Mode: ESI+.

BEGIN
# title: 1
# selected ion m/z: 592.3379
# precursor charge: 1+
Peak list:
86.0965[18] C5H12N+
104.1070[100] C5H14NO+
146.9818[18] C2H5NaO4P+
533.2639[24] C27H43NaO7P+
534.2675[4]
592.3375[4] C30H52NNaO7P+ precursor
END
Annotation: Tentatively the lipid LPC 22:5 (C30H52NO7P, [M+Na]+). (p = 0.57). RT 6.2 min.

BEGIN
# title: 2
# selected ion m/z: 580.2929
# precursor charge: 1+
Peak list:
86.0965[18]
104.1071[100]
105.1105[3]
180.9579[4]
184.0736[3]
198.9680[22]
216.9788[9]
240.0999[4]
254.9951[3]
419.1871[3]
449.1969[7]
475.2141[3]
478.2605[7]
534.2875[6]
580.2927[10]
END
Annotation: Small ions: 104.1071 C5H14NO+, 86.0965 C5H12N+. RT 6.2 min.

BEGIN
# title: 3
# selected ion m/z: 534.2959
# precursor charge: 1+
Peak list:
86.0965[34] C5H12N+
104.1070[100] C5H14NO+
146.9818[4]
154.9418[3]
162.9563[14] C2H5KO4P+
172.9521[15]
184.0732[44]
210.9683[8]
228.9785[10]
449.1985[27]
450.2012[11]
475.2212[17] C21H41KO7P+
475.2802[33]
476.2853[6]
492.2391[8]
END
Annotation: Tentatively the lipid LPC 16:0 (C24H50NO7P, [M+K]+). (p = 0.61). RT 6.2 min.
